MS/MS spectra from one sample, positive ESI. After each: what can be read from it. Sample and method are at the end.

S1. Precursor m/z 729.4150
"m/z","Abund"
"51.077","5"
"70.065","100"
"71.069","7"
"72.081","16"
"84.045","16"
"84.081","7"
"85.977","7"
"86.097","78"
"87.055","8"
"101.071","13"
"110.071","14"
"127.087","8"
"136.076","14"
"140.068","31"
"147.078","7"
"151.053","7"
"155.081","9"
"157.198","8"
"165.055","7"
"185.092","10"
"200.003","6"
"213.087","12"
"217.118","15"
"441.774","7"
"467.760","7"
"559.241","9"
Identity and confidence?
By mass alone: 136.076 C8H10NO+, 127.087 C6H11N2O+, 110.071 C5H8N3+, 101.071 C4H9N2O+, 87.055 C3H7N2O+, 86.097 C5H12N+, 84.081 C5H10N+, 84.045 C4H6NO+, 72.081 C4H10N+, 70.065 C4H8N+. Possible markers: 86.097 (leucine or isoleucine immonium), 84.045 (glutamate or glutamine fragment), 70.065 (proline immonium). Elutes at 2.7 min.

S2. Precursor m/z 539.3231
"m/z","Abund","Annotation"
"56.050","6","C3H6N+"
"70.066","54","C4H8N+"
"72.081","32","C4H10N+"
"74.060","5","C3H8NO+"
"84.045","18","C4H6NO+"
"84.081","37","C5H10N+"
"86.097","50","C5H12N+"
"98.097","7","C6H12N+"
"104.053","6",""
"110.071","27","C5H8N3+"
"112.112","67","C7H14N+"
"115.086","4","C5H11N2O+"
"116.071","5","C5H10NO2+"
"120.081","9","C8H10N+"
"129.066","4","C5H9N2O2+"
"129.102","23","C6H13N2O+"
"129.139","91","C7H17N2+"
"136.076","16","C8H10NO+"
"147.044","78","C9H7O2+"
"151.075","7","C9H11O2+"
"155.118","19","C8H15N2O+"
"191.070","100","C11H11O3+"
"204.102","25","C12H14NO2+"
"217.137","5",""
"229.203","4","C11H25N4O+"
"247.145","17","C14H19N2O2+"
"248.128","60","C14H18NO3+"
"275.175","7","C16H23N2O2+"
"315.384","4",""
"319.203","35","C18H27N2O3+"
"360.228","6","C20H30N3O3+"
"375.239","22","C20H31N4O3+"
"539.324","98","precursor"
What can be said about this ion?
Likely formula C30H42N4O5 ([M+H]+, ion C30H43N4O5+). Elutes at 2.6 min.
Possible structures for C30H42N4O5 [M+H]+ (probability): COc1ccc(C=CC(=O)N2CCCCNCCCNC(c3ccc(O)cc3)CC(=O)NCCC2)cc1OC (in silico), p=0.11; not listed, p=0.89

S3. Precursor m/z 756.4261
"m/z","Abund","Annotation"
"57.024","5",""
"60.045","6","C2H6NO+"
"60.990","5",""
"70.065","62","C4H8N+"
"72.081","7","C4H10N+"
"84.045","29","C4H6NO+"
"86.097","100","C5H12N+"
"101.071","36","C4H9N2O+"
"129.066","9","C5H9N2O2+"
"129.102","6","C6H13N2O+"
"131.081","8","C5H11N2O2+"
"131.118","23","C6H15N2O+"
"132.102","7","C6H14NO2+"
"136.076","7","C8H10NO+"
"157.098","12","C7H13N2O2+"
"159.076","6","C6H11N2O3+"
"167.082","10","C8H11N2O2+"
"183.061","5","C4H11N2O6+"
"185.092","13","C8H13N2O3+"
"225.124","8","C11H17N2O3+"
"238.117","9",""
"242.151","26","C11H20N3O3+"
"256.133","7","C16H18NO2+"
"300.712","6",""
"369.213","6",""
"370.207","9",""
"387.226","45",""
Identity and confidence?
Tentative composition C33H58N9O11+. Elutes at 2.7 min.

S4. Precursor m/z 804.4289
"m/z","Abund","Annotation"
"60.045","7","C2H6NO+"
"70.066","100","C4H8N+"
"72.081","24","C4H10N+"
"84.045","10","C4H6NO+"
"86.097","24","C5H12N+"
"101.071","5","C4H9N2O+"
"105.066","5","C3H9N2O2+"
"129.066","7","C5H9N2O2+"
"143.118","34","C7H15N2O+"
"169.097","8","C8H13N2O2+"
"169.134","58","C9H17N2O+"
"171.113","29","C8H15N2O2+"
"186.087","6","C7H12N3O3+"
"197.129","39","C10H17N2O2+"
"239.113","6","C9H19O7+"
"242.149","5",""
"263.140","10","C14H19N2O3+"
"268.166","7","C13H22N3O3+"
"311.169","7",""
"436.218","7","C20H30N5O6+"
"449.238","9",""
Identity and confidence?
Tentative composition C42H58N7O9+. Elutes at 2.7 min.

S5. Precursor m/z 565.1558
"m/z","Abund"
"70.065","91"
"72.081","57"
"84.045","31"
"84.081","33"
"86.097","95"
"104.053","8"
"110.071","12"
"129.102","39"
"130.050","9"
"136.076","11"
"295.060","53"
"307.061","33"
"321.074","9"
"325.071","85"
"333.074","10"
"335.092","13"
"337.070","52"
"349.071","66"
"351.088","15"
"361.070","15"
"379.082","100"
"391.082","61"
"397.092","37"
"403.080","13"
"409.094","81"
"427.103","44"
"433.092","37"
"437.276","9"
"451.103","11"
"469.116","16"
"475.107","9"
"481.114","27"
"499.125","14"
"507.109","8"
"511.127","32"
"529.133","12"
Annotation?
By mass alone: 136.076 C8H10NO+, 130.050 C5H8NO3+, 129.102 C6H13N2O+, 110.071 C5H8N3+, 86.097 C5H12N+, 84.081 C5H10N+, 84.045 C4H6NO+, 72.081 C4H10N+, 70.065 C4H8N+. Possible markers: 86.097 (leucine or isoleucine immonium), 84.081 (lysine or pipecolate immonium), 84.045 (glutamate or glutamine fragment). Elutes at 2.6 min.

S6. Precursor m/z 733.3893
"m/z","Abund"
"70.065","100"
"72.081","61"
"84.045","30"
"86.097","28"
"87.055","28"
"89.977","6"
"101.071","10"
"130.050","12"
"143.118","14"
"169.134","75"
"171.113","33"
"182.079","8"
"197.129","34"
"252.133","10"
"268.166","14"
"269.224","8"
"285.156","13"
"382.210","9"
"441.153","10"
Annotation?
By mass alone: 130.050 C5H8NO3+, 101.071 C4H9N2O+, 87.055 C3H7N2O+, 86.097 C5H12N+, 84.045 C4H6NO+, 72.081 C4H10N+, 70.065 C4H8N+. Possible markers: 86.097 (leucine or isoleucine immonium), 84.045 (glutamate or glutamine fragment), 70.065 (proline immonium). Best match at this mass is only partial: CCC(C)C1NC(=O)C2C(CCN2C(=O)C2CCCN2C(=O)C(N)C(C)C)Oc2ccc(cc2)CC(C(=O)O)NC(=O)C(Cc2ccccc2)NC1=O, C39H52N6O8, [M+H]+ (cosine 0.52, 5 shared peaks). Elutes at 2.6 min.

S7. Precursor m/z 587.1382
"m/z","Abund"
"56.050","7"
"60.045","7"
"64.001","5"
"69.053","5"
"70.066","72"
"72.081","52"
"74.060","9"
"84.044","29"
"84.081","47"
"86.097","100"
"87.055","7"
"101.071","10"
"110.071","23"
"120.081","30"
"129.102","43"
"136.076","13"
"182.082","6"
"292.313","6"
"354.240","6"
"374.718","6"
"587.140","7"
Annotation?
By mass alone: 136.076 C8H10NO+, 120.081 C8H10N+, 110.071 C5H8N3+, 101.071 C4H9N2O+, 87.055 C3H7N2O+, 86.097 C5H12N+, 84.081 C5H10N+, 84.044 C4H6NO+, 74.060 C3H8NO+, 72.081 C4H10N+, 70.066 C4H8N+, 60.045 C2H6NO+, 56.050 C3H6N+. Possible markers: 120.081 (phenylalanine immonium), 110.071 (histidine immonium), 86.097 (leucine or isoleucine immonium). Elutes at 2.7 min.

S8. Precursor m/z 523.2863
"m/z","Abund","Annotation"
"70.065","72","C4H8N+"
"72.081","38","C4H10N+"
"74.060","5","C3H8NO+"
"84.045","19","C4H6NO+"
"84.081","36","C5H10N+"
"86.097","100","C5H12N+"
"87.056","4","C3H7N2O+"
"101.071","8","C4H9N2O+"
"102.055","13","C4H8NO2+"
"104.053","4",""
"110.072","31","C5H8N3+"
"120.081","18","C8H10N+"
"123.053","12","C4H8N2NaO+"
"129.102","28","C6H13N2O+"
"136.076","30","C8H10NO+"
"173.092","5","C7H13N2O3+"
"173.128","4","C8H17N2O2+"
"213.161","6",""
"215.140","5",""
"251.111","8",""
"277.118","6",""
"279.107","20","C10H16N4NaO4+"
"297.117","67",""
"364.196","19","C15H27N5NaO4+"
"392.192","6","C16H27N5NaO5+"
"395.890","4",""
"410.201","35","C16H29N5NaO6+"
"411.208","5",""
"523.285","76","precursor"
Annotation?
Tentative composition C22H40N6NaO7+. This ion alone may not settle the call. Elutes at 2.6 min.

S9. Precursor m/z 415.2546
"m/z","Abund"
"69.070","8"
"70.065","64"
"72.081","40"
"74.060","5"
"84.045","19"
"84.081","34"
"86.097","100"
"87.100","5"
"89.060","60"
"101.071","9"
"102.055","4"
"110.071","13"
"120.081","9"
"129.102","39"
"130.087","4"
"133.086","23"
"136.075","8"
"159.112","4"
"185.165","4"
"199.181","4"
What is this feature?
By mass alone: 133.086 C6H13O3+, 129.102 C6H13N2O+, 120.081 C8H10N+, 110.071 C5H8N3+, 101.071 C4H9N2O+, 89.060 C4H9O2+, 86.097 C5H12N+, 84.081 C5H10N+, 84.045 C4H6NO+, 72.081 C4H10N+, 70.065 C4H8N+, 69.070 C5H9+. Possible markers: 133.086 (polyethylene glycol unit), 89.060 (polyethylene glycol unit), 86.097 (leucine or isoleucine immonium). Ranked ion formulas (unconfirmed): C19H35N4O6+ 0.21. Elutes at 2.6 min.

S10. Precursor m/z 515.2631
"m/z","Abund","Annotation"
"56.050","1","C3H6N+"
"70.065","13","C4H8N+"
"72.081","9","C4H10N+"
"74.060","1","C3H8NO+"
"84.045","6","C4H6NO+"
"84.081","5","C5H10N+"
"86.097","17","C5H12N+"
"101.071","3","C4H9N2O+"
"102.055","4","C4H8NO2+"
"110.071","5","C5H8N3+"
"115.087","1","C5H11N2O+"
"120.081","4","C8H10N+"
"129.066","1","C5H9N2O2+"
"129.103","4","C6H13N2O+"
"130.050","1","C5H8NO3+"
"136.076","7","C8H10NO+"
"172.108","1","C7H14N3O2+"
"173.129","1","C8H17N2O2+"
"473.254","3",""
"515.263","100","precursor"
Identity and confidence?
Tentative composition C28H36N4NaO4+. This ion alone may not settle the call. Elutes at 2.7 min.

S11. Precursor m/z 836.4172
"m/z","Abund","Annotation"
"70.065","99","C4H8N+"
"86.097","97","C5H12N+"
"115.087","6","C5H11N2O+"
"116.071","13","C5H10NO2+"
"141.102","64","C7H13N2O+"
"143.082","24","C6H11N2O2+"
"161.092","14","C6H13N2O3+"
"169.097","100","C8H13N2O2+"
"171.076","13","C7H11N2O3+"
"182.081","26","C9H12NO3+"
"187.144","5","C9H19N2O2+"
"189.087","21","C7H13N2O4+"
"195.076","12","C9H11N2O3+"
"212.103","25","C9H14N3O3+"
"228.135","17","C10H18N3O3+"
"240.134","53","C11H18N3O3+"
"253.118","13","C12H17N2O4+"
"266.114","15",""
"283.140","6",""
"284.160","21","C13H22N3O4+"
"354.176","11",""
"421.209","53",""
Which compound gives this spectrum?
Likely formula C37H57N9O13 ([M+H]+, ion C37H58N9O13+). Class: Carboxylic acids and derivatives. Elutes at 2.7 min.
Possible structures for C37H57N9O13 [M+H]+ (probability): CC(C)CC(NC(=O)C(NC(=O)C(N)CO)C(C)O)C(=O)NC(CC(N)=O)C(=O)N1CCCC1C(=O)NC(C)C(=O)NC(C)C(=O)NC(Cc1ccc(O)cc1)C(=O)O (in silico), p=0.17; not listed, p=0.83

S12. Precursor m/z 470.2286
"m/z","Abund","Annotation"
"70.065","44","C4H8N+"
"72.081","61","C4H10N+"
"84.045","12","C4H6NO+"
"84.081","22","C5H10N+"
"86.097","52","C5H12N+"
"102.055","5","C4H8NO2+"
"110.071","19","C5H8N3+"
"120.081","13","C8H10N+"
"129.102","20","C6H13N2O+"
"136.075","4","C8H10NO+"
"163.039","66","C9H7O3+"
"183.149","4","C10H19N2O+"
"220.097","100","C12H14NO3+"
"237.124","13","C12H17N2O3+"
"291.170","27","C16H23N2O3+"
"308.197","70","C16H26N3O3+"
"309.200","4",""
"470.230","19","precursor"
Annotation?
[M+H]+ of C25H31N3O6; a weak lead is NCCCCN(CCCNC(=O)C=Cc1ccc(O)c(O)c1)C(=O)C=Cc1ccc(O)c(O)c1 or something close to it. Elutes at 2.6 min.
Possible structures for C25H31N3O6 [M+H]+ (probability): NCCCCN(CCCNC(=O)C=Cc1ccc(O)c(O)c1)C(=O)C=Cc1ccc(O)c(O)c1, p=0.11; NCCCCNCCCN(C(=O)C=Cc1ccc(O)c(O)c1)C(=O)C=Cc1ccc(O)c(O)c1, p=0.04; NCCCN(CCCCNC(=O)C=Cc1ccc(O)c(O)c1)C(=O)C=Cc1ccc(O)c(O)c1, p=0.03; not listed, p=0.82

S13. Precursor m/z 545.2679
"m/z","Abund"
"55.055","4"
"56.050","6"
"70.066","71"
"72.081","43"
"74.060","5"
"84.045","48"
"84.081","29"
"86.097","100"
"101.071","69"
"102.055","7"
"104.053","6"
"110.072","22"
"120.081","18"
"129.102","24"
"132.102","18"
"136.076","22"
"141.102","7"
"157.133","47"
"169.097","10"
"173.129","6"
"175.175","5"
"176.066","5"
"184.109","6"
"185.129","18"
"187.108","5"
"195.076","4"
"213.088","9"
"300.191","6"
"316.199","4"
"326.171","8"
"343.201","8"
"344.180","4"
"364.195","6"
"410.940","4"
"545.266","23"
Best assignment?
By mass alone: 141.102 C7H13N2O+, 132.102 C6H14NO2+, 129.102 C6H13N2O+, 120.081 C8H10N+, 102.055 C4H8NO2+, 101.071 C4H9N2O+, 86.097 C5H12N+, 84.081 C5H10N+, 84.045 C4H6NO+, 74.060 C3H8NO+, 72.081 C4H10N+, 70.066 C4H8N+, 56.050 C3H6N+. Possible markers: 120.081 (phenylalanine immonium), 86.097 (leucine or isoleucine immonium), 84.081 (lysine or pipecolate immonium). Elutes at 2.6 min.

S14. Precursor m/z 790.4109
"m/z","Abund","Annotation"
"70.066","92","C4H8N+"
"72.081","7","C4H10N+"
"84.045","19","C4H6NO+"
"86.097","31","C5H12N+"
"101.071","27","C4H9N2O+"
"120.081","100","C8H10N+"
"126.055","6","C6H8NO2+"
"141.102","35","C7H13N2O+"
"143.082","5","C6H11N2O2+"
"157.097","6","C7H13N2O2+"
"165.103","37","C9H13N2O+"
"169.098","53","C8H13N2O2+"
"169.133","6",""
"171.149","4","C9H19N2O+"
"185.092","8","C8H13N2O3+"
"188.103","5","C7H14N3O3+"
"195.077","5","C9H11N2O3+"
"198.088","6","C8H12N3O3+"
"199.072","6",""
"216.098","7","C8H14N3O4+"
"228.135","4","C10H18N3O3+"
"240.098","5","C10H14N3O4+"
"240.135","15","C11H18N3O3+"
"242.081","5","C14H12NO3+"
"256.128","5",""
"257.125","5",""
"259.109","8","C14H15N2O3+"
"276.134","36",""
"300.191","34",""
"387.222","4",""
"404.193","8",""
"421.212","8",""
Which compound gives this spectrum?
Tentative composition C36H56N9O11+. Elutes at 2.7 min.
Possible structures for C36H55N9O11 [M+H]+ (probability): CC(C)CC(NC(=O)C(C)NC(=O)C1CCCN1C(=O)C(CO)NC(=O)C(CCC(N)=O)NC(=O)C(CCC(N)=O)NC(=O)C(N)Cc1ccccc1)C(=O)O (in silico), p=0.11; not listed, p=0.89

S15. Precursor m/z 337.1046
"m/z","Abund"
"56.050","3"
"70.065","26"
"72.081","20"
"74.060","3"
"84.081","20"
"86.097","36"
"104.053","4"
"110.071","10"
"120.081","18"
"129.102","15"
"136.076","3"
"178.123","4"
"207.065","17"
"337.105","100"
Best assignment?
By mass alone: 136.076 C8H10NO+, 129.102 C6H13N2O+, 120.081 C8H10N+, 110.071 C5H8N3+, 86.097 C5H12N+, 84.081 C5H10N+, 74.060 C3H8NO+, 72.081 C4H10N+, 70.065 C4H8N+, 56.050 C3H6N+. Possible markers: 120.081 (phenylalanine immonium), 110.071 (histidine immonium), 86.097 (leucine or isoleucine immonium). Ranked ion formulas (unconfirmed): C16H13N6O3+ 0.19. Elutes at 2.7 min.

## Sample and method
Species: Mus musculus
Acquired on: Q Exactive
Study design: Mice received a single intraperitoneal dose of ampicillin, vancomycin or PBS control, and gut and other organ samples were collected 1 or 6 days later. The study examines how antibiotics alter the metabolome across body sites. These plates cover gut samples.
Material: stomach
Extract: methanol-water (1:1)
Method: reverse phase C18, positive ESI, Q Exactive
Dataset: ABX 3D Mouse Plates 1-16
MassIVE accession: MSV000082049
